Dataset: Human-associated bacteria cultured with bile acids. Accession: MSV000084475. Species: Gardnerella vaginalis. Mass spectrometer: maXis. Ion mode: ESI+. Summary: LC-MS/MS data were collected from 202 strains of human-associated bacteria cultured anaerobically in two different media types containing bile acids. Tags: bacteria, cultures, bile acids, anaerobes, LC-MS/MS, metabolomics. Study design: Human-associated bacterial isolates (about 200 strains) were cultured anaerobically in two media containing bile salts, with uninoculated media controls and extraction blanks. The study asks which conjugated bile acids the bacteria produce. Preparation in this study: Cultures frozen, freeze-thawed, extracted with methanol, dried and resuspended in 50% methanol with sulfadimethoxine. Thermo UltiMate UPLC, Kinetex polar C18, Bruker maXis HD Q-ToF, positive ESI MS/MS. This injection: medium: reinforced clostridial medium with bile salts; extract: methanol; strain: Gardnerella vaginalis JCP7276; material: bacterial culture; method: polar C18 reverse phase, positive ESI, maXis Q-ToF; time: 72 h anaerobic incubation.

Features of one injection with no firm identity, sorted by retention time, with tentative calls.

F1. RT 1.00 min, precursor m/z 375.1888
VS [>50%]	201.124 [C9H17N2O3+]; 129.103 [C6H13N2O+]; 86.097 [C5H12N+]; 84.080 [C5H10N+]
S [20-50%]	245.075 [C9H13N2O6+]; 244.091 [C9H14N3O5+]; 228.047; 227.066 [C9H11N2O5+]; 148.061 [C5H10NO4+]; 147.075 [C5H11N2O3+]; 141.102 [C7H13N2O+]; 130.052 [C8H6N2+•]; 101.071 [C4H9N2O+]; 84.044 [C4H6NO+]
M [5-20%]	263.092; 258.142; 215.135; 211.105; 207.111; 203.104 [C11H13N3O+•]; 189.088; 185.054; 183.112 [C9H15N2O2+]; 173.091; 157.104; 155.083; 143.086 [C11H11+]; 136.040 [C7H6NO2+]; 134.045 [C4H8NO4+]; 131.118 [C6H15N2O+]; 113.070 [C5H9N2O+]; 110.072 [C5H8N3+]; 102.055 [C4H8NO2+]; 98.023 [C4H4NO2+]; 87.099; 83.061 [C4H7N2+]
Identity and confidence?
Ion C15H27N4O7+, likely [M+H]+ of C15H26N4O7; structure open. This scan alone may not settle the call.
Possible structures for C15H26N4O7 [M+H]+ (probability): Leu-Asn-Glu, CC(C)CC(N)C(=O)NC(CC(N)=O)C(=O)NC(CCC(=O)O)C(=O)O: 0.06 | Ile-Asn-Glu, CCC(C)C(N)C(=O)NC(CC(N)=O)C(=O)NC(CCC(=O)O)C(=O)O: 0.05 | other: 0.89

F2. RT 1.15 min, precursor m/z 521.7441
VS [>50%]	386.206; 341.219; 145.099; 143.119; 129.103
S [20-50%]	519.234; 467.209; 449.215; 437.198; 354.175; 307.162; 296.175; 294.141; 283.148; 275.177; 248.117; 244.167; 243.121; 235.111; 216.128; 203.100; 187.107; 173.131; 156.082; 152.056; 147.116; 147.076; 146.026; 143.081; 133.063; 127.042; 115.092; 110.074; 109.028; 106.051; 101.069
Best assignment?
Small ions: 147.076 C5H11N2O3+, 143.119 C7H15N2O+, 143.081 C6H11N2O2+, 129.103 C6H13N2O+, 106.051 C3H8NO3+.

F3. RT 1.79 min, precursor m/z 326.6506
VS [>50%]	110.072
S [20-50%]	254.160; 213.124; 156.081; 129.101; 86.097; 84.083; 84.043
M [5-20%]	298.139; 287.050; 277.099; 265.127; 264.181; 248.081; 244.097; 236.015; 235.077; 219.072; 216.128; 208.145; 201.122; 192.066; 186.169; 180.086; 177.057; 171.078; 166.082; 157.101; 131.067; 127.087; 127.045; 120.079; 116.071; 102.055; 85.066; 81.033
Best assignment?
Small ions: 116.071 C5H10NO2+, 102.055 C4H8NO2+, 86.097 C5H12N+, 85.066 C5H9O+.

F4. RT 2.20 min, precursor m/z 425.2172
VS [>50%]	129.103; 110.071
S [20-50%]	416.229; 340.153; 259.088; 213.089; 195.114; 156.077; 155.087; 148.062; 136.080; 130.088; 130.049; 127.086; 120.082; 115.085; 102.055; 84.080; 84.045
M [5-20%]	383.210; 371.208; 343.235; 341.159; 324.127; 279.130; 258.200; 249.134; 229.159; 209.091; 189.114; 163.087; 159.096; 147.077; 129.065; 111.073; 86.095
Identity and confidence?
Small ions: 129.103 C6H13N2O+, 129.065 C5H9N2O2+, 110.071 C5H8N3+, 102.055 C4H8NO2+, 84.045 C4H6NO+.

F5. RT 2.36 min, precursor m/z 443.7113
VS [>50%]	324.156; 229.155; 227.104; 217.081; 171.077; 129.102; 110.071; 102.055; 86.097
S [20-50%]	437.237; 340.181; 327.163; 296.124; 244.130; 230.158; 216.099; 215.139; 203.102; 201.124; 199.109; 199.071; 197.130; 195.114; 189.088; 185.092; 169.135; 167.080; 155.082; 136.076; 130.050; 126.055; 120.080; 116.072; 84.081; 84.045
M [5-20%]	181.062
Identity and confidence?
Small ions: 136.076 C8H10NO+, 130.050 C5H8NO3+, 126.055 C6H8NO2+, 120.080 C8H10N+, 116.072 C5H10NO2+, 102.055 C4H8NO2+, 86.097 C5H12N+, 84.081 C5H10N+, 84.045 C4H6NO+.

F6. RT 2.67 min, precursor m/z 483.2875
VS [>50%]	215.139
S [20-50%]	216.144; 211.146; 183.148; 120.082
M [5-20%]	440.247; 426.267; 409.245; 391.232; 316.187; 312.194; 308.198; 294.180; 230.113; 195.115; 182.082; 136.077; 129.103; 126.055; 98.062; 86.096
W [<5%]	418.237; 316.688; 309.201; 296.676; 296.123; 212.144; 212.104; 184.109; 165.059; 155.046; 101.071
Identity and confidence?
Small ions: 120.082 C8H10N+, 86.096 C5H12N+.

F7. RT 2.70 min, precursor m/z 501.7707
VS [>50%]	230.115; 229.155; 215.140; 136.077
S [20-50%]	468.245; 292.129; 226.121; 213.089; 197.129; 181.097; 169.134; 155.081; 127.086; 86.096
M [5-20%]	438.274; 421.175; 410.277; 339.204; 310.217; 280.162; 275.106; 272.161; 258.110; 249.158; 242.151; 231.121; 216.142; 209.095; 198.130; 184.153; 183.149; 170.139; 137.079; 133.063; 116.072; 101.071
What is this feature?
Small ions: 169.134 C9H17N2O+, 101.071 C4H9N2O+, 86.096 C5H12N+.

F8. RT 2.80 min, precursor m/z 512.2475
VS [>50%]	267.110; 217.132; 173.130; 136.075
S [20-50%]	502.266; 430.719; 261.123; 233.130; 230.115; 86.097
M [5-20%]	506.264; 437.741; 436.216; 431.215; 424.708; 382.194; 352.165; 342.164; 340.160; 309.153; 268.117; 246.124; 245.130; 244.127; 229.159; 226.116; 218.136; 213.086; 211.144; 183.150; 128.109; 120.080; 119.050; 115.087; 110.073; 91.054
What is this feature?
Small ions: 120.080 C8H10N+, 115.087 C5H11N2O+, 91.054 C7H7+, 86.097 C5H12N+.

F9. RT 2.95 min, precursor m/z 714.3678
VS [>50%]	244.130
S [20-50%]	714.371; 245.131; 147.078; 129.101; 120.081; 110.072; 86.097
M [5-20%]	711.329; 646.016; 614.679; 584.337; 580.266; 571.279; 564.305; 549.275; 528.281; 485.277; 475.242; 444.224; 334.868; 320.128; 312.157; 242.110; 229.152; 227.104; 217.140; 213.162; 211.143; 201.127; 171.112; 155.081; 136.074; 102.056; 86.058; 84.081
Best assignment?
Small ions: 120.081 C8H10N+, 102.056 C4H8NO2+, 86.097 C5H12N+, 84.081 C5H10N+.

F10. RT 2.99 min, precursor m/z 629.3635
VS [>50%]	383.231; 229.155 [C11H21N2O3+]; 183.150 [C10H19N2O+]; 155.083
S [20-50%]	328.220 [C11H30N5O6+]; 286.178; 245.128 [C14H17N2O2+]; 217.136; 213.123 [C10H17N2O3+]; 211.145 [C11H19N2O2+]; 129.103 [C6H13N2O+]; 127.087 [C6H11N2O+]; 120.081 [C8H10N+]; 86.096 [C5H12N+]
M [5-20%]	625.331; 517.260; 449.268; 415.192 [C16H27N6O7+]; 397.208 [C18H29N4O6+]; 373.224; 340.161 [C14H22N5O5+]; 340.131; 316.139; 302.150 [C16H20N3O3+]; 300.196 [C19H26NO2+]; 298.195; 296.199; 244.134 [C15H18NO2+]; 230.114 [C9H16N3O4+]; 227.123 [C7H19N2O6+]; 215.140 [C10H19N2O3+]; 187.149 [C14H19+]; 173.128 [C8H17N2O2+]; 116.071 [C5H10NO2+]; 110.071 [C5H8N3+]; 104.055
What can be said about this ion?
Tentative composition C32H49N6O7+. This scan alone may not settle the call.
Possible structures for C32H48N6O7 [M+H]+ (probability): CCC(C)C(NC(=O)C1CCCN1C(=O)C(Cc1ccccc1)NC(=O)C1CCCN1C(=O)CN)C(=O)NC(C(=O)O)C(C)C: 0.10 | CCC(C)C(NC(=O)C(NC(=O)C1CCCN1C(=O)C(Cc1ccccc1)NC(=O)C1CCCN1C(=O)CN)C(C)C)C(=O)O: 0.04 | other: 0.86

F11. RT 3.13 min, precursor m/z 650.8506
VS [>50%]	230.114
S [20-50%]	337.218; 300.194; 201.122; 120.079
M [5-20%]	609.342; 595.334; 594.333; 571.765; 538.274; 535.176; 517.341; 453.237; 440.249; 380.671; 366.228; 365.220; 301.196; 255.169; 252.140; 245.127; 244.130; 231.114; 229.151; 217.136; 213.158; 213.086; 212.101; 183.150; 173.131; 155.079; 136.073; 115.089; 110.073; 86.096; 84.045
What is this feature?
Small ions: 86.096 C5H12N+, 84.045 C4H6NO+.

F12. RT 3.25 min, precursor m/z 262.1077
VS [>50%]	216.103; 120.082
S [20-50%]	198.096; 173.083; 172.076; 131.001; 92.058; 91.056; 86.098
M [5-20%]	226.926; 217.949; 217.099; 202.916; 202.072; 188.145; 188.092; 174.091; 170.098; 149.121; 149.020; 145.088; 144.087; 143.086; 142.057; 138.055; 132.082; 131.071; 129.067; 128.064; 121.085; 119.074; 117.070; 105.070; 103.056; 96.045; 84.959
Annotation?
Tentative composition C14H16NO4+. This scan alone may not settle the call.

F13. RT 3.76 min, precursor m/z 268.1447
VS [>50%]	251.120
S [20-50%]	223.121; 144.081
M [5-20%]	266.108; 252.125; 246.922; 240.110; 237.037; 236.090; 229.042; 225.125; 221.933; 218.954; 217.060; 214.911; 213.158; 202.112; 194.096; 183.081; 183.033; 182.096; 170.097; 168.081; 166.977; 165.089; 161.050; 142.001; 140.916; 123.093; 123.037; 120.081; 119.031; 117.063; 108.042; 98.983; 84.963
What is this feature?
Tentative composition C16H18N3O+.

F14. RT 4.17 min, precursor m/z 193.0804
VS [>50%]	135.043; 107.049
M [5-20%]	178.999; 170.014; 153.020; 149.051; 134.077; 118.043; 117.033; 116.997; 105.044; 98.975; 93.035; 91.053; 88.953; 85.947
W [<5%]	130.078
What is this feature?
Small ions: 105.044 C6H5N2+, 91.053 C7H7+.

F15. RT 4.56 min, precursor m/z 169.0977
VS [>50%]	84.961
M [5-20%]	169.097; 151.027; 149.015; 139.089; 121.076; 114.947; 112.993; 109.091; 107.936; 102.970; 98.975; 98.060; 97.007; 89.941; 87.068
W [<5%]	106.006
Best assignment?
Tentative composition C8H13N2O2+. This scan alone may not settle the call. Some main peaks are unassigned, so the spectrum may be mixed.

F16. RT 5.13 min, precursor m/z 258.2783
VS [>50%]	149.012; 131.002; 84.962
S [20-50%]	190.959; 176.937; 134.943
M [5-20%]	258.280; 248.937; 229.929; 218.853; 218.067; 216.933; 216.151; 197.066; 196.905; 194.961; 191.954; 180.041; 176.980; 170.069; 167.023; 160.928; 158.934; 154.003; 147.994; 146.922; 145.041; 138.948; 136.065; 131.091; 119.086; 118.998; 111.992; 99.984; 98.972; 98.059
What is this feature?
Unassigned.
